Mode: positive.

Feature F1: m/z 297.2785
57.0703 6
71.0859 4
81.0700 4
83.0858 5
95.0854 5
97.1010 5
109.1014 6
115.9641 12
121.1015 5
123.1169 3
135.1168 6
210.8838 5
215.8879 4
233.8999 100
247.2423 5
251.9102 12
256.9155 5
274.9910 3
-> Best ion formula, uncertain: C19H37O2+. This spectrum alone may not be enough to confirm it. Much of the strong signal is not assigned to this ion. Elutes at 8.0 min.

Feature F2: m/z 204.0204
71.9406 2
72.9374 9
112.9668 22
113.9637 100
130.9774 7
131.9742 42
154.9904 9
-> Reads as inorganic or metal-containing ion. Elutes at 8.0 min.

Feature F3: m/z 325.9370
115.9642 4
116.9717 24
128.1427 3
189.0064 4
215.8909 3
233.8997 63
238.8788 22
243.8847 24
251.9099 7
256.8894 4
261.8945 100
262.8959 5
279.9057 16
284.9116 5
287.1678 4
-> Reads as inorganic or metal-containing ion. Elutes at 8.0 min.

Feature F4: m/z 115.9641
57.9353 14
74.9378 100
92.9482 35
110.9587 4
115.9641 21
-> Reads as inorganic or metal-containing ion. Elutes at 8.1 min.

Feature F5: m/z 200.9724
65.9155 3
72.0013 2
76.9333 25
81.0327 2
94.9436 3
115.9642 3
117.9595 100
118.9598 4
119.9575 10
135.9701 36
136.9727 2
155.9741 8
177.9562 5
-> Reads as inorganic or metal-containing ion. Elutes at 8.1 min.

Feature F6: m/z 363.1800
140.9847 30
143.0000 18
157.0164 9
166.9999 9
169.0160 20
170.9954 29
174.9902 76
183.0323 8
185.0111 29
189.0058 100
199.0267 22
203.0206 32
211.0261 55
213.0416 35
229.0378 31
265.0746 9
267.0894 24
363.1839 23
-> Reads as metal adduct ion. Elutes at 8.1 min.

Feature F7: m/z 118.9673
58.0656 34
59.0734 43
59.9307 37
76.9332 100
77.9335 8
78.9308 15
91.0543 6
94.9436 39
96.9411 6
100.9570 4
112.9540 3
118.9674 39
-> Reads as inorganic or metal-containing ion. Elutes at 8.1 min.

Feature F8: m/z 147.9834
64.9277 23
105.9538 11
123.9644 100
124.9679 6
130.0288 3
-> Reads as inorganic or metal-containing ion. Elutes at 8.1 min.

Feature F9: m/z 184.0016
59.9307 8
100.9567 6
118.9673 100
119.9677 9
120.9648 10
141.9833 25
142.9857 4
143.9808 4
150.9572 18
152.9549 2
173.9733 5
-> Reads as inorganic or metal-containing ion. Elutes at 8.2 min.

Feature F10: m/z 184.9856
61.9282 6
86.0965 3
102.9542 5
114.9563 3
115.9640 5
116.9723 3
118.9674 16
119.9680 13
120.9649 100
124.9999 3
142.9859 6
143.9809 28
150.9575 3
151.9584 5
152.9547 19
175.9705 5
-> Reads as inorganic or metal-containing ion. Elutes at 8.2 min.

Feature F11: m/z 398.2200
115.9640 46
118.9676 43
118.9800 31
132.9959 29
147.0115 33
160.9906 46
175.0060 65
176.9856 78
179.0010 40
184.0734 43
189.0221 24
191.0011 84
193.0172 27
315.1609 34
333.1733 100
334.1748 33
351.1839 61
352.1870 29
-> Ranked ion formulas (unconfirmed): C17H36NO7S+ (score 0.11, explains 82%). Elutes at 8.2 min.

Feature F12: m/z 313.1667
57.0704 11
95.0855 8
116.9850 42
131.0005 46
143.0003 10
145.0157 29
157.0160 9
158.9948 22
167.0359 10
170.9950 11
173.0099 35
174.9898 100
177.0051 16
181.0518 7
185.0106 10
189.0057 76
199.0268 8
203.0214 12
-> Fragments with one fitting formula: 95.0855 C7H11+, 57.0704 C4H9+. Elutes at 8.2 min.

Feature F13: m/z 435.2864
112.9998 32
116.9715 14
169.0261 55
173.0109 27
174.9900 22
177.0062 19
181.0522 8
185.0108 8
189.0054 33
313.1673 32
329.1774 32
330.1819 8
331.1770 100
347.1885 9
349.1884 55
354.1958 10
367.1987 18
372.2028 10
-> The ion is C22H44O6P+. This scan alone may not settle the call. Much of the strong signal is not assigned to this ion. Elutes at 8.3 min.

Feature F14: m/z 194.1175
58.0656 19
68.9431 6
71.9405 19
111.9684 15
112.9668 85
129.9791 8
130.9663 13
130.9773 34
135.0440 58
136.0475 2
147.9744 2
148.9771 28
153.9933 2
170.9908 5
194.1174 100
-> Best ion formula, uncertain: C11H16NO2+. Much of the strong signal is not assigned to this ion. Elutes at 8.3 min.

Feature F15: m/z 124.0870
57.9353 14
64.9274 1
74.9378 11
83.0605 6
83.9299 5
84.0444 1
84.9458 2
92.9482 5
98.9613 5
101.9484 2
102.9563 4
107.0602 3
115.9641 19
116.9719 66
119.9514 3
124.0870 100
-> Reads as inorganic or metal-containing ion. Elutes at 8.3 min.

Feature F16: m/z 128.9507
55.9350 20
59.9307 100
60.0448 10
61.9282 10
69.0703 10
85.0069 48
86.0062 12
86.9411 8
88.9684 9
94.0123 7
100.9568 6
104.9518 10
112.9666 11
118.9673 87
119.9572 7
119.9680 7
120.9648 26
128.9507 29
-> Reads as inorganic or metal-containing ion. Elutes at 8.3 min.

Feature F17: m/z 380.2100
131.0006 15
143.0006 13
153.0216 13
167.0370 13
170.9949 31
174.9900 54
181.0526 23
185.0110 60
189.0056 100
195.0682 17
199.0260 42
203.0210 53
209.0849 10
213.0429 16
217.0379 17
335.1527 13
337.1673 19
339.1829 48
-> Reads as metal adduct ion. Elutes at 8.3 min.

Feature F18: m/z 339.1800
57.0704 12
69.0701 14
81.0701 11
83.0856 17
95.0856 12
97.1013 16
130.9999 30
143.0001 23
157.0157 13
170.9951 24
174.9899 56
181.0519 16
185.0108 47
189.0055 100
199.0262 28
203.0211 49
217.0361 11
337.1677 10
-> Fragments with one fitting formula: 97.1013 C7H13+, 95.0856 C7H11+, 83.0856 C6H11+, 81.0701 C6H9+, 69.0701 C5H9+, 57.0704 C4H9+. Elutes at 8.3 min.

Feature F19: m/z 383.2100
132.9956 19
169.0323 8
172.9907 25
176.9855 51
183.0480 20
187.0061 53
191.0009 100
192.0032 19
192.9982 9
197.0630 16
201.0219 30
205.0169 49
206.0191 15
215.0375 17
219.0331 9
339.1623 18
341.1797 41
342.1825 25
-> Ranked ion formulas (unconfirmed): C17H35O7S+ (score 0.69, explains 71%). If right, neutral C17H34O7S, [M+H]+. Under C17H35O7S+: main product ions: 205.0169 C7H9O5S+, 201.0219 C8H9O4S+, 197.0630 C10H13O2S+, 191.0009 C6H7O5S+, 187.0061 C7H7O4S+, 183.0480 C9H11O2S+, 176.9855 C5H5O5S+, 172.9907 C6H5O4S+, 169.0323 C8H9O2S+, 132.9956 C4H5O3S+. Elutes at 8.3 min.

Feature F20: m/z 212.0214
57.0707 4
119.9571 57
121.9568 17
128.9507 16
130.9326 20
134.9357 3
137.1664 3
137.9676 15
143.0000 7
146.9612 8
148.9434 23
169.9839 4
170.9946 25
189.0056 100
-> Reads as inorganic or metal-containing ion. This scan alone may not settle the call. Elutes at 8.4 min.

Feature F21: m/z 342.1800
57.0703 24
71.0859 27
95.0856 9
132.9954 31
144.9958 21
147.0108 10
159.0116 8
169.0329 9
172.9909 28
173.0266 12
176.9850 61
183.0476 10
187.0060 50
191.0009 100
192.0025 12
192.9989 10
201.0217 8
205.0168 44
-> Likely calcium adduct ion: CaC13H31N2O4Na+. Elutes at 8.4 min.

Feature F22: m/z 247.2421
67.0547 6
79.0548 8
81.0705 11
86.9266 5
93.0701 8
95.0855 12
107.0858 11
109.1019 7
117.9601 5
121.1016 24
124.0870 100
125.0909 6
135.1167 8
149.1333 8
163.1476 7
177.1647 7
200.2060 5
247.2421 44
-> The ion is C18H31+. Elutes at 8.4 min.

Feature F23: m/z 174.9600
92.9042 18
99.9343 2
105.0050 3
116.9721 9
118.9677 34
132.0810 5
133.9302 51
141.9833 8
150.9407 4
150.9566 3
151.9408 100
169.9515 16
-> Reads as inorganic or metal-containing ion. Elutes at 8.4 min.

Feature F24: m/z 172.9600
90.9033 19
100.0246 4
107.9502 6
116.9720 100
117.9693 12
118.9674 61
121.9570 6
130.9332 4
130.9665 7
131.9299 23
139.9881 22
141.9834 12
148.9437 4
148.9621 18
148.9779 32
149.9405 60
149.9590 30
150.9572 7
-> Reads as inorganic or metal-containing ion. Elutes at 8.4 min.

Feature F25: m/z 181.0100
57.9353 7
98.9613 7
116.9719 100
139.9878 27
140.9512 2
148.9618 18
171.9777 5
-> Reads as inorganic or metal-containing ion. Elutes at 8.5 min.

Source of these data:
Organism or sample type: Mus musculus
Instrument: Q Exactive
Extract: methanol-water (1:1)
Material: bladder
Method: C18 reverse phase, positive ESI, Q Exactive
Sex: female
Dataset: ABX 3D Mouse Plates 17-21
